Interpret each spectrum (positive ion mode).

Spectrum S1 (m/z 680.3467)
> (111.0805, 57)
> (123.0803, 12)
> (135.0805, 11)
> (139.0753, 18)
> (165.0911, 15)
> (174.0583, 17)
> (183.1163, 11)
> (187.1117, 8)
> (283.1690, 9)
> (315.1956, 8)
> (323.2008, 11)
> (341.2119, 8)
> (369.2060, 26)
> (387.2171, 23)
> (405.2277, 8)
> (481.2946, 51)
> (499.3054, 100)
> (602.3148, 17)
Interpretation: Ion formula probably C35H54NO10S+. Another ion of the same compound would help confirm this. Eluted at 3.4 min.
Fragment ions: 111.0805 = C7H11O+; 123.0803 = C8H11O+; 135.0805 = C9H11O+; 139.0753 = C8H11O2+; 165.0911 = C10H13O2+; 174.0583 = C7H12NO2S+; 183.1163 = C14H15+; 187.1117 = C13H15O+; 283.1690 = C19H23O2+; 315.1956 = C20H27O3+; 323.2008 = C22H27O2+; 341.2119 = C22H29O3+; 369.2060 = C23H29O4+; 387.2171 = C23H31O5+; 405.2277 = C23H33O6+; 602.3148 = C33H48NO7S+ loss of C2H6O3

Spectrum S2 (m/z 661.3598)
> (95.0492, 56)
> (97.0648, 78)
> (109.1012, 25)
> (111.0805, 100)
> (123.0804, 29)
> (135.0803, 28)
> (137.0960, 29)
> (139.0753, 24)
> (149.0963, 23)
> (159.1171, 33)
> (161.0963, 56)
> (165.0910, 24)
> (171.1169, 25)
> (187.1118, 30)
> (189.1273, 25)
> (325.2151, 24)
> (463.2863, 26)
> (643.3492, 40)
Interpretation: C36H53O11+; most likely C36H52O11 as [M+H]+. No structure assigned. Likely class: Steroids and steroid derivatives. Eluted at 3.4 min.
Fragment ions: 95.0492 = C6H7O+; 97.0648 = C6H9O+; 109.1012 = C8H13+; 111.0805 = C7H11O+; 123.0804 = C8H11O+; 135.0803 = C9H11O+; 137.0960 = C9H13O+; 139.0753 = C8H11O2+; 149.0963 = C10H13O+; 159.1171 = C12H15+; 161.0963 = C11H13O+; 165.0910 = C10H13O2+; 171.1169 = C13H15+; 187.1118 = C13H15O+; 189.1273 = C13H17O+; 325.2151 = C22H29O2+; 463.2863 = C30H39O4+; 643.3492 = C36H51O10+ loss of H2O

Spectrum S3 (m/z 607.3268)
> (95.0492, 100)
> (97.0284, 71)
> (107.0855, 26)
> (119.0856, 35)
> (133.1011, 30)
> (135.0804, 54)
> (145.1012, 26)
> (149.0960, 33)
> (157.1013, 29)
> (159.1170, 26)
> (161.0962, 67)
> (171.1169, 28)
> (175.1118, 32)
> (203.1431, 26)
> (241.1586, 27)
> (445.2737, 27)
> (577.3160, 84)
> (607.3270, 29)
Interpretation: Ion formula probably C36H47O8+. Another ion of the same compound would help confirm this. Eluted at 3.5 min.
Fragment ions: 95.0492 = C6H7O+; 97.0284 = C5H5O2+; 107.0855 = C8H11+; 119.0856 = C9H11+; 133.1011 = C10H13+; 135.0804 = C9H11O+; 145.1012 = C11H13+; 149.0960 = C10H13O+; 157.1013 = C12H13+; 159.1170 = C12H15+; 161.0962 = C11H13O+; 171.1169 = C13H15+; 175.1118 = C12H15O+; 203.1431 = C14H19O+; 241.1586 = C17H21O+; 445.2737 = C30H37O3+; 577.3160 = C35H45O7+ loss of CH2O; 607.3270 = precursor

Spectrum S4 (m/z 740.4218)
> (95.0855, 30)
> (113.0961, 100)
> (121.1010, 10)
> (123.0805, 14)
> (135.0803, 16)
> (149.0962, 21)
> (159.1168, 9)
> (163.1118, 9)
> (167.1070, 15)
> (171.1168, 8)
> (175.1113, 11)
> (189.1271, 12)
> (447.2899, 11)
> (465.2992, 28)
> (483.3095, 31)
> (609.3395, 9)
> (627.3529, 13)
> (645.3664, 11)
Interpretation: Likely Arvenin II, CC(=O)OC(C)(C)CCC(=O)C(C)(O)C1C(O)CC2(C)C3CC=C4C(CC(OC5OC(CO)C(O)C(O)C5O)C(=O)C4(C)C)C3(C)C(=O)CC12C or a close isomer (C38H58O13, [M+NH4]+). Likely class: Steroids and steroid derivatives. Eluted at 3.5 min.
Fragment ions: 95.0855 = C7H11+; 113.0961 = C7H13O+; 121.1010 = C9H13+; 123.0805 = C8H11O+; 135.0803 = C9H11O+; 149.0962 = C10H13O+; 159.1168 = C12H15+; 163.1118 = C11H15O+; 167.1070 = C10H15O2+; 171.1168 = C13H15+; 175.1113 = C12H15O+; 189.1271 = C13H17O+; 483.3095 = C30H43O5+; 609.3395 = C36H49O8+; 627.3529 = C36H51O9+; 645.3664 = C36H53O10+ loss of C2H9NO3
Ranked candidates for C38H58O13 [M+NH4]+: Arvenin II, CC(=O)OC(C)(C)CCC(=O)C(C)(O)C1C(O)CC2(C)C3CC=C4C(CC(OC5OC(CO)C(O)C(O)C5O)C(=O)C4(C)C)C3(C)C(=O)CC12C: 0.13; none of these: 0.87

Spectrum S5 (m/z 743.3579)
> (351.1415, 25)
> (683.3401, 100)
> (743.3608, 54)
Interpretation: Likely Cucurbitacin B 2-O-beta-D-glucoside, CC(=O)OC(C)(C)C=CC(=O)C(C)(O)C1C(O)CC2(C)C3CC=C4C(CC(OC5OC(CO)C(O)C(O)C5O)C(=O)C4(C)C)C3(C)C(=O)CC12C or a close isomer (C38H56O13, [M+Na]+). Likely class: Steroids and steroid derivatives. A better scan would help confirm this. Eluted at 3.7 min.
Fragment ions: 351.1415 = C16H24NaO7+; 683.3401 = C36H52NaO11+ loss of C2H4O2; 743.3608 = precursor
Ranked candidates for C38H56O13 [M+Na]+: Cucurbitacin B 2-O-beta-D-glucoside, CC(=O)OC(C)(C)C=CC(=O)C(C)(O)C1C(O)CC2(C)C3CC=C4C(CC(OC5OC(CO)C(O)C(O)C5O)C(=O)C4(C)C)C3(C)C(=O)CC12C: 0.44; CC(=O)OC(C)(C)C=CC(=O)C(C)(O)C1C(OC2OC(CO)C(O)C(O)C2O)CC2(C)C3CC=C4C(CC(O)C(=O)C4(C)C)C3(C)C(=O)CC12C: 0.05; CC(=O)OC(C)(C)C=CC(=O)C(C)(O)C1C(O)CC2(C)C3CC=C4C(CC5OC6OC(CO)C(O)C(O)C6OC5(O)C4(C)C)C3(C)C(=O)CC12C: 0.04; none of these: 0.47

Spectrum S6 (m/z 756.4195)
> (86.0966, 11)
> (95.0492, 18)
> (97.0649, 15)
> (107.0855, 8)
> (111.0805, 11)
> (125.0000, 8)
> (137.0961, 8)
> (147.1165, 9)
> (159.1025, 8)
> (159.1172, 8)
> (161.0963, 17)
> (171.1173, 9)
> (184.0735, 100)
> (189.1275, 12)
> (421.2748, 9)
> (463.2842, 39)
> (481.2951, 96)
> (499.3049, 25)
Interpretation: Small ions: 171.1173 C13H15+, 159.1172 C12H15+, 159.1025 C8H15O3+, 147.1165 C11H15+, 107.0855 C8H11+, 97.0649 C6H9O+, 86.0966 C5H12N+. Eluted at 3.7 min.

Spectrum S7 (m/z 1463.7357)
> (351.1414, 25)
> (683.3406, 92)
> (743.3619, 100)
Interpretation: Ion formula probably C76H112NaO26+. Much of the strong signal is not assigned to this ion. Eluted at 3.7 min.

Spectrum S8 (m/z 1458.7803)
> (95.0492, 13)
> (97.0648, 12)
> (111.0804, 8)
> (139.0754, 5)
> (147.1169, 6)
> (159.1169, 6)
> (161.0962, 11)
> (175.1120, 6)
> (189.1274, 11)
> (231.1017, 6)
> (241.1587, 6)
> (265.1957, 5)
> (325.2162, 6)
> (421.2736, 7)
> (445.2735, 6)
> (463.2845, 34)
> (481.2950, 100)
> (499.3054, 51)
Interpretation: Tentatively Cucurbitacin B 2-O-beta-D-glucoside, CC(=O)OC(C)(C)C=CC(=O)C(C)(O)C1C(O)CC2(C)C3CC=C4C(CC(OC5OC(CO)C(O)C(O)C5O)C(=O)C4(C)C)C3(C)C(=O)CC12C or a related isomer (C38H56O13, [2M+NH4]+). Likely class: Steroids and steroid derivatives. Another ion of the same compound would help confirm this. Eluted at 3.7 min.
Fragment ions: 95.0492 = C6H7O+; 97.0648 = C6H9O+; 111.0804 = C7H11O+; 139.0754 = C8H11O2+; 147.1169 = C11H15+; 159.1169 = C12H15+; 161.0962 = C11H13O+; 175.1120 = C12H15O+; 189.1274 = C13H17O+; 231.1017 = C14H15O3+; 241.1587 = C17H21O+; 265.1957 = C20H25+; 325.2162 = C22H29O2+; 421.2736 = C28H37O3+; 445.2735 = C30H37O3+; 463.2845 = C30H39O4+; 481.2950 = C30H41O5+; 499.3054 = C30H43O6+

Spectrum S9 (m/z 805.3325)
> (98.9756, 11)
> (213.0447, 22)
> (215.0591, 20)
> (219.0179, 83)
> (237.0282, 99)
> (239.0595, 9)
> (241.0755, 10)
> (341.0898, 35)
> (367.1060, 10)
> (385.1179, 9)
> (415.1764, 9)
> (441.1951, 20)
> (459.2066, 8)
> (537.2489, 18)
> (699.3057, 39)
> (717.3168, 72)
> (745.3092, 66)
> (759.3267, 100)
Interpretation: Precursor loses CH2O2 to 759.3267, C2H4O2 to 745.3092. Eluted at 3.7 min.

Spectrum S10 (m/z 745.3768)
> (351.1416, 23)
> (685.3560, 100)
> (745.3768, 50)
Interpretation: Likely Arvenin II, CC(=O)OC(C)(C)CCC(=O)C(C)(O)C1C(O)CC2(C)C3CC=C4C(CC(OC5OC(CO)C(O)C(O)C5O)C(=O)C4(C)C)C3(C)C(=O)CC12C or a close isomer (C38H58O13, [M+Na]+). Likely class: Steroids and steroid derivatives. Eluted at 3.8 min.
Fragment ions: 351.1416 = C16H24NaO7+; 685.3560 = C36H54NaO11+ loss of C2H4O2; 745.3768 = precursor
Ranked candidates for C38H58O13 [M+Na]+: Arvenin II, CC(=O)OC(C)(C)CCC(=O)C(C)(O)C1C(O)CC2(C)C3CC=C4C(CC(OC5OC(CO)C(O)C(O)C5O)C(=O)C4(C)C)C3(C)C(=O)CC12C: 0.45; none of these: 0.55

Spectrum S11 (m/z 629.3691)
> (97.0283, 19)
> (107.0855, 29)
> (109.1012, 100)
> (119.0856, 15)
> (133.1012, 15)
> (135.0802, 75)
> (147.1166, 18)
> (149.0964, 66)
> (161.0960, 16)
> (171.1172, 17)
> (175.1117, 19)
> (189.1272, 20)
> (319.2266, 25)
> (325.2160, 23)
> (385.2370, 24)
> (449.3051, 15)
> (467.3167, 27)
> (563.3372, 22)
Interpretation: Ion formula probably C36H53O9+. Eluted at 3.9 min.
Fragment ions: 97.0283 = C5H5O2+; 107.0855 = C8H11+; 109.1012 = C8H13+; 119.0856 = C9H11+; 133.1012 = C10H13+; 135.0802 = C9H11O+; 147.1166 = C11H15+; 149.0964 = C10H13O+; 161.0960 = C11H13O+; 171.1172 = C13H15+; 175.1117 = C12H15O+; 189.1272 = C13H17O+; 319.2266 = C20H31O3+; 325.2160 = C22H29O2+; 385.2370 = C24H33O4+; 449.3051 = C30H41O3+; 467.3167 = C30H43O4+; 563.3372 = C35H47O6+ loss of CH6O3

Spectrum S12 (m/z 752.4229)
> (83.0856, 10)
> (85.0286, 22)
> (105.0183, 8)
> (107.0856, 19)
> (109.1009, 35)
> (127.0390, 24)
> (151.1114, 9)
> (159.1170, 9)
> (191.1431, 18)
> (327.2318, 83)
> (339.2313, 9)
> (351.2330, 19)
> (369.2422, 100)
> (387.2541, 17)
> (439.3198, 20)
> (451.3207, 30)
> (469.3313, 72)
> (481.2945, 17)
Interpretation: C39H62NO13+; most likely C39H58O13 as [M+NH4]+. No structure assigned. Likely class: Steroids and steroid derivatives. A better scan would help confirm this. Eluted at 4.0 min.
Fragment ions: 83.0856 = C6H11+; 85.0286 = C4H5O2+; 105.0183 = C3H5O4+; 107.0856 = C8H11+; 109.1009 = C8H13+; 127.0390 = C6H7O3+; 151.1114 = C10H15O+; 159.1170 = C12H15+; 191.1431 = C13H19O+; 327.2318 = C22H31O2+; 339.2313 = C23H31O2+; 351.2330 = C24H31O2+; 369.2422 = C24H33O3+; 387.2541 = C24H35O4+; 439.3198 = C29H43O3+; 451.3207 = C30H43O3+; 469.3313 = C30H45O4+; 481.2945 = C30H41O5+

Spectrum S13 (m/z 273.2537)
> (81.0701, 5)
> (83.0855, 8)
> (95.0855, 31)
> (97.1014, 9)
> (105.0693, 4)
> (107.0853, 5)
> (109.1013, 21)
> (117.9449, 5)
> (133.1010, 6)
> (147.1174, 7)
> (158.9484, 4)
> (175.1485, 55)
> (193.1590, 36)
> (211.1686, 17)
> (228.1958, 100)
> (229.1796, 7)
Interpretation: Tentative formulas, best first: C15H33N2O2+ (score 0.20, explains 59%). Precursor loses C2H7N to 228.1958. Small ions: 109.1013 C8H13+, 97.1014 C7H13+, 95.0855 C7H11+, 83.0855 C6H11+, 81.0701 C6H9+. Eluted at 4.1 min.

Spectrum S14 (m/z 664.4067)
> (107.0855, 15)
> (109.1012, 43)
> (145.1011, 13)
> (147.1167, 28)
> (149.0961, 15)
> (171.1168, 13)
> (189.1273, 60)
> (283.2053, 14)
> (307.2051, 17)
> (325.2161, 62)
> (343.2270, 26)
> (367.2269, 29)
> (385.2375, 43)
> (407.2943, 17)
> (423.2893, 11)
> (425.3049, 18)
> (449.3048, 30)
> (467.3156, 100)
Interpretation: C36H58NO10+; most likely C36H54O10 as [M+NH4]+. No structure assigned. Likely class: Steroids and steroid derivatives. Eluted at 4.2 min.
Fragment ions: 107.0855 = C8H11+; 109.1012 = C8H13+; 145.1011 = C11H13+; 147.1167 = C11H15+; 149.0961 = C10H13O+; 171.1168 = C13H15+; 189.1273 = C13H17O+; 283.2053 = C20H27O+; 307.2051 = C22H27O+; 325.2161 = C22H29O2+; 343.2270 = C22H31O3+; 367.2269 = C24H31O3+; 385.2375 = C24H33O4+; 407.2943 = C28H39O2+; 423.2893 = C28H39O3+; 425.3049 = C28H41O3+; 467.3156 = C30H43O4+
Ranked candidates for C36H54O10 [M+NH4]+: CC(C)=CC1CC(C)(O)C2C(CC3(C)C4CC=C5C(CC(OC6OC(CO)C(O)C(O)C6O)C(=O)C5(C)C)C4(C)C(=O)CC23C)O1 (in silico): 0.12; none of these: 0.88

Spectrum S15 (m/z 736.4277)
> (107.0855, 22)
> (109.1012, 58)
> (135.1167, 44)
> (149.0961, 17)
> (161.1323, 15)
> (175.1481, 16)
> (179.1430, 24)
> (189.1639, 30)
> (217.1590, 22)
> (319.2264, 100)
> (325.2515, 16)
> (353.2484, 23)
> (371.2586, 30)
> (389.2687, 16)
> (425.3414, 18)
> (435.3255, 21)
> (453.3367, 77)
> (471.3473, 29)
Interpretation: C39H62NO12+; most likely C39H58O12 as [M+NH4]+. No structure assigned. Eluted at 4.2 min.
Fragment ions: 107.0855 = C8H11+; 109.1012 = C8H13+; 135.1167 = C10H15+; 149.0961 = C10H13O+; 161.1323 = C12H17+; 175.1481 = C13H19+; 179.1430 = C12H19O+; 189.1639 = C14H21+; 217.1590 = C15H21O+; 319.2264 = C20H31O3+; 325.2515 = C23H33O+; 353.2484 = C24H33O2+; 371.2586 = C24H35O3+; 389.2687 = C24H37O4+; 425.3414 = C29H45O2+; 435.3255 = C30H43O2+; 453.3367 = C30H45O3+; 471.3473 = C30H47O4+

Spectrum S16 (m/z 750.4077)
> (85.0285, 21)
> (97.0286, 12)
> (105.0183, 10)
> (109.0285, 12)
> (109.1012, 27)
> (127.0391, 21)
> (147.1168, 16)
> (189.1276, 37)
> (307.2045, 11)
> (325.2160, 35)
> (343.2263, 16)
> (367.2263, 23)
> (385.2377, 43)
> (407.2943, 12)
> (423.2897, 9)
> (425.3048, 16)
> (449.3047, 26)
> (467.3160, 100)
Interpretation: C39H60NO13+; most likely C39H56O13 as [M+NH4]+. No structure assigned. Eluted at 4.3 min.
Fragment ions: 85.0285 = C4H5O2+; 97.0286 = C5H5O2+; 105.0183 = C3H5O4+; 109.0285 = C6H5O2+; 109.1012 = C8H13+; 127.0391 = C6H7O3+; 147.1168 = C11H15+; 189.1276 = C13H17O+; 307.2045 = C22H27O+; 325.2160 = C22H29O2+; 343.2263 = C22H31O3+; 367.2263 = C24H31O3+; 385.2377 = C24H33O4+; 407.2943 = C28H39O2+; 423.2897 = C28H39O3+; 425.3048 = C28H41O3+; 449.3047 = C30H41O3+; 467.3160 = C30H43O4+
Ranked candidates for C39H56O13 [M+NH4]+: CC(C)=CC1CC(C)(O)C2C(CC3(C)C4CC=C5C(CC(OC6OC(COC(=O)CC(=O)O)C(O)C(O)C6O)C(=O)C5(C)C)C4(C)C(=O)CC23C)O1 (in silico): 0.17; none of these: 0.83

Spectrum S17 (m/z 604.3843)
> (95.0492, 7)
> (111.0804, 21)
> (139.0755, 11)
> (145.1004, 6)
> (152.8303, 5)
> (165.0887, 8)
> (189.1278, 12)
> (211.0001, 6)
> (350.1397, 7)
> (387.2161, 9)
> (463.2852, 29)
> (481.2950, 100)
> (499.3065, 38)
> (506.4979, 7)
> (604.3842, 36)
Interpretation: Ion formula C34H54NO8+; adduct and structure open. Much of the strong signal is not assigned to this ion. Eluted at 4.4 min.

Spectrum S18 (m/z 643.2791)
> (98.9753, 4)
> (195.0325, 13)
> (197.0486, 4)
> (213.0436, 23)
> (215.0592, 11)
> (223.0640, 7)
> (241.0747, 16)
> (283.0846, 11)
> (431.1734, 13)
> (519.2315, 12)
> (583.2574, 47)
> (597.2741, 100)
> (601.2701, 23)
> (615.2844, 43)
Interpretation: Tentative formulas, best first: C40H39N2O6+ (score 0.12, explains 94%). Precursor loses CO to 615.2844, C2H2O to 601.2701, CH2O2 to 597.2741, C2H4O2 to 583.2574. Eluted at 4.4 min.

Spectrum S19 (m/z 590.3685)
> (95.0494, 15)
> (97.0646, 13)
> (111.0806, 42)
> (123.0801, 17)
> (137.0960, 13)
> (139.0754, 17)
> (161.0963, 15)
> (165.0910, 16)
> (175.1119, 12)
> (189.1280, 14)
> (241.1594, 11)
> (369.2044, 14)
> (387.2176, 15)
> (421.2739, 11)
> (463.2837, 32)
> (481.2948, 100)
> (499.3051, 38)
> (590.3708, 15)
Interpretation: Tentatively CCC(=O)OC(C)(C)C=CC(=O)C(C)(O)C1C(O)CC2(C)C3CC=C4C(CC(O)C(=O)C4(C)C)C3(C)C(=O)CC12C (C33H48O8, [M+NH4]+). Likely class: Steroids and steroid derivatives. Eluted at 4.4 min.
Fragment ions: 95.0494 = C6H7O+; 97.0646 = C6H9O+; 111.0806 = C7H11O+; 123.0801 = C8H11O+; 137.0960 = C9H13O+; 139.0754 = C8H11O2+; 161.0963 = C11H13O+; 165.0910 = C10H13O2+; 175.1119 = C12H15O+; 189.1280 = C13H17O+; 241.1594 = C17H21O+; 369.2044 = C23H29O4+; 387.2176 = C23H31O5+; 463.2837 = C30H39O4+; 481.2948 = C30H41O5+; 499.3051 = C30H43O6+ loss of C3H9NO2; 590.3708 = precursor
Ranked candidates for C33H48O8 [M+NH4]+: CCC(=O)OC(C)(C)C=CC(=O)C(C)(O)C1C(O)CC2(C)C3CC=C4C(CC(O)C(=O)C4(C)C)C3(C)C(=O)CC12C: 0.62; none of these: 0.38

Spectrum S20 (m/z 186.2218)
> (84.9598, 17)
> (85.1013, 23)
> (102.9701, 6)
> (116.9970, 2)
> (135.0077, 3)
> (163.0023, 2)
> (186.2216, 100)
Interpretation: Ion formula C12H28N+; adduct and structure open. Eluted at 4.5 min.

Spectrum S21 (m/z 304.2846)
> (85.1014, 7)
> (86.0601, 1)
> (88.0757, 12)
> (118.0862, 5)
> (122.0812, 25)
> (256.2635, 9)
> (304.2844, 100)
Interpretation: Tentatively N,N-bis(2-hydroxyethyl)tridecan-1-amine oxide, CCCCCCCCCCCCC[N+]([O-])(CCO)CCO or a related isomer (C17H37NO3, [M+H]+). Likely class: Organonitrogen compounds. Eluted at 4.6 min.
Fragment ions: 85.1014 = C6H13+; 86.0601 = C4H8NO+; 88.0757 = C4H10NO+; 118.0862 = C5H12NO2+; 122.0812 = C4H12NO3+; 256.2635 = C16H34NO+ loss of CH4O2; 304.2844 = precursor
Ranked candidates for C17H37NO3 [M+H]+: N,N-bis(2-hydroxyethyl)tridecan-1-amine oxide, CCCCCCCCCCCCC[N+]([O-])(CCO)CCO: 0.65; none of these: 0.35

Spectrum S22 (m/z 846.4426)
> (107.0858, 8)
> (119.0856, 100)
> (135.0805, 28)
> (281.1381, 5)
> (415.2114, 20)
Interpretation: Small ions: 119.0856 C9H11+, 107.0858 C8H11+. Eluted at 4.8 min.

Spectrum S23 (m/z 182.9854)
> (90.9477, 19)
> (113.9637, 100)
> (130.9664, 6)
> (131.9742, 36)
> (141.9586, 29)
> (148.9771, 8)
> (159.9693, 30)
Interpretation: Reads as inorganic or metal-containing ion. Eluted at 4.9 min.

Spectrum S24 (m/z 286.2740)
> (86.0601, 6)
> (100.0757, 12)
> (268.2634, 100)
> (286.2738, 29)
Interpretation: C17H36NO2+; most likely C17H35NO2 as [M+H]+. No structure assigned. Eluted at 4.9 min.
Fragment ions: 86.0601 = C4H8NO+; 100.0757 = C5H10NO+; 268.2634 = C17H34NO+ loss of H2O; 286.2738 = precursor

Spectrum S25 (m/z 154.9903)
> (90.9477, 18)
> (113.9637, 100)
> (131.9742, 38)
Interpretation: Reads as inorganic or metal-containing ion. Eluted at 4.9 min.

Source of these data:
Organism or sample type: Cucumis melo and Bacillus subtilis
MS platform: Q Exactive
Preparation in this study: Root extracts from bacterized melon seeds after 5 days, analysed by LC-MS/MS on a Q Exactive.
Material: seed root
Setting: root position: extremo
Strain: FZB42
Time: 5 days
Project: Bacterized roots 3
Accession: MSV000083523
